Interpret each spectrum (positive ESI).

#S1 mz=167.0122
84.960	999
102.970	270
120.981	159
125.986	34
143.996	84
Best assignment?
Reads as inorganic or metal-containing ion. Retention time: 210 s.

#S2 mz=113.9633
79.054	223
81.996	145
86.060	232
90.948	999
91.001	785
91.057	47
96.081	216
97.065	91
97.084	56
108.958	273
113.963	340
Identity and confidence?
No annotation. Retention time: 199 s.

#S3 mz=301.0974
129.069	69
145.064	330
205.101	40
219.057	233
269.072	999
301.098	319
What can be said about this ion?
Likely calcium adduct ion: CaC15H19NO3+. Retention time: 200 s.

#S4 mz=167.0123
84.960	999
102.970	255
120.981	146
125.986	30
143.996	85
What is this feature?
Reads as inorganic or metal-containing ion. Retention time: 193 s.

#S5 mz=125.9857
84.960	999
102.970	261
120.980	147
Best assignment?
Likely calcium adduct ion: CaC3H4NO2+. Retention time: 216 s.

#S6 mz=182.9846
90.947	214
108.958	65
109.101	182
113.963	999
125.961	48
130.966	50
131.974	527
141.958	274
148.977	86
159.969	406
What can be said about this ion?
Reads as inorganic or metal-containing ion. Retention time: 191 s.

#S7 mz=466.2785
113.059	53 C6H9O2+
121.064	252 C8H9O+
135.080	430 C9H11O+
161.096	415 C11H13O+
165.091	384 C10H13O2+
179.106	999 C11H15O2+
187.111	40 C13H15O+
205.122	377 C13H17O2+
223.132	344 C13H19O3+
267.158	129 C15H23O4+ (loss of C10H17NO3)
311.185	53 C17H27O5+ (loss of C8H13NO2)
343.189	193
387.215	134 C23H31O5+ (loss of C2H9NO2)
412.284	41
What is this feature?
[M+NH4]+ of C25H36O7; a weak lead is CC(C)(c1ccc(OCCOCCO)cc1)c1ccc(OCCOCCO)c(CCO)c1 or something close to it. Retention time: 212 s.

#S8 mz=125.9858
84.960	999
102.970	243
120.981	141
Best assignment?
Likely calcium adduct ion: CaC3H4NO2+. Retention time: 204 s.

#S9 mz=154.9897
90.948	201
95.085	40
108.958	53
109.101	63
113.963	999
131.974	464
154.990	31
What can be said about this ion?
Reads as inorganic or metal-containing ion. Retention time: 200 s.

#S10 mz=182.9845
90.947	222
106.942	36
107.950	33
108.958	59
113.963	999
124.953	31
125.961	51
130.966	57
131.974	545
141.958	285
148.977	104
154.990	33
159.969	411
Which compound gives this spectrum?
Likely iron adduct ion: FeC5H7N2O2+. Retention time: 215 s.

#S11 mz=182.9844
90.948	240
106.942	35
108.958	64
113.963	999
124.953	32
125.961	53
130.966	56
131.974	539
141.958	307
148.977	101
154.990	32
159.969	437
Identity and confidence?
Reads as inorganic or metal-containing ion. Retention time: 182 s.

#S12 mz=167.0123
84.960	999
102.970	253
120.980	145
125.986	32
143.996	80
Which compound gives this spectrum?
Reads as inorganic or metal-containing ion. Retention time: 204 s.

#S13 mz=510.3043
89.060	110
121.064	558 C8H9O+
135.080	559 C9H11O+
147.080	149 C10H11O+
161.096	985 C11H13O+
165.091	643 C10H13O2+
179.106	310 C11H15O2+
187.111	111 C13H15O+
205.122	999 C13H17O2+
209.117	124 C12H17O3+
223.132	940 C13H19O3+
267.158	529 C15H23O4+
311.184	154 C17H27O5+ (loss of C10H17NO3)
387.213	140
Identity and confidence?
[M+NH4]+ of C27H40O8; a weak lead is CC(C)(c1ccc(OCCOCCOCCO)cc1)c1ccc(OCCOCCOCCO)cc1 or something close to it. Retention time: 215 s.
Possible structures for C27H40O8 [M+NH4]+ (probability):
CC(C)(c1ccc(OCCOCCOCCO)cc1)c1ccc(OCCOCCOCCO)cc1: 36%
other: 64%

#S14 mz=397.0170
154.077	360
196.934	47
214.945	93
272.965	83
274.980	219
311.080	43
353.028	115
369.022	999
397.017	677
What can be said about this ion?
Precursor loses CO to 369.022, CO2 to 353.028. Ranked ion formulas (unconfirmed): C19H14BrN2O3+, score 0.18. Retention time: 219 s.

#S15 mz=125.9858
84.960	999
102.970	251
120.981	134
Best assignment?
Likely calcium adduct ion: CaC3H4NO2+. Retention time: 187 s.

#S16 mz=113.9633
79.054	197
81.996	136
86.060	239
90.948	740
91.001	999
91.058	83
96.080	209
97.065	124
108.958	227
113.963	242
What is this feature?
No confident match or formula. Retention time: 220 s.

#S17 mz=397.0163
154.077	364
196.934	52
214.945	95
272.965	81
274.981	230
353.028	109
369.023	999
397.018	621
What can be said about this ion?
Precursor loses CO to 369.023, CO2 to 353.028. Ranked ion formulas (unconfirmed): C17H15Cl2N2O3S+, score 0.08. Retention time: 226 s.

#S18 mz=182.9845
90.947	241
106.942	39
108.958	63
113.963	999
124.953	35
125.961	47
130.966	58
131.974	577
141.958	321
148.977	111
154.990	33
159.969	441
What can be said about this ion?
Likely iron adduct ion: FeC5H7N2O2+. Retention time: 209 s.

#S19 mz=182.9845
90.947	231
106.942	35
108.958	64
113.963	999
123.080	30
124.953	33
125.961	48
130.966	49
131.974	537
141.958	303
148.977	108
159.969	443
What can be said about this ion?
Likely iron adduct ion: FeC5H7N2O2+. Retention time: 196 s.

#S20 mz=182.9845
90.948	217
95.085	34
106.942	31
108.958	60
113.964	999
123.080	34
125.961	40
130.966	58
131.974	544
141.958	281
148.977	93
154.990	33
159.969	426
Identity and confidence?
Reads as inorganic or metal-containing ion. Retention time: 222 s.

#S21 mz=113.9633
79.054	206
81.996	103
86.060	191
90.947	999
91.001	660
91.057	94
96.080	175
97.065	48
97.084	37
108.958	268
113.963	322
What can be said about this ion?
No annotation. Retention time: 192 s.

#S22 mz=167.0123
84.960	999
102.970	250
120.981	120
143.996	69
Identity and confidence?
Reads as inorganic or metal-containing ion. Retention time: 187 s.

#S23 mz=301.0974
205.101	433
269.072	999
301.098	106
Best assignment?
Likely calcium adduct ion: CaC15H19NO3+. Retention time: 206 s.

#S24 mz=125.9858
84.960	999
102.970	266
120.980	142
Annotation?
Likely calcium adduct ion: CaC3H4NO2+. Retention time: 198 s.

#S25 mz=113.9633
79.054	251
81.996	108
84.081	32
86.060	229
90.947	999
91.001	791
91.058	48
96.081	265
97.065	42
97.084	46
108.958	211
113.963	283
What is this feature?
Not annotated. Retention time: 213 s.

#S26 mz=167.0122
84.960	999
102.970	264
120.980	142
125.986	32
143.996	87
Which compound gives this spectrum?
Reads as inorganic or metal-containing ion. Retention time: 216 s.

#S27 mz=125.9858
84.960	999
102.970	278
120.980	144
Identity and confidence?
Likely calcium adduct ion: CaC3H4NO2+. Retention time: 193 s.

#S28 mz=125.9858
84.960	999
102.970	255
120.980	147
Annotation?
Likely calcium adduct ion: CaC3H4NO2+. Retention time: 210 s.

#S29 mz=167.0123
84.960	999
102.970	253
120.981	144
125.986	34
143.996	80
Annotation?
Reads as inorganic or metal-containing ion. Retention time: 199 s.

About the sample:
Species: Homo sapiens
Instrument: Q Exactive
Material: tooth powder
Method: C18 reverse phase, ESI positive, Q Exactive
Clinical group: no disease reported
Extract: methanol-water (1:1)
Study: phase2 1000 teeth
Tags: Teeth, Stains
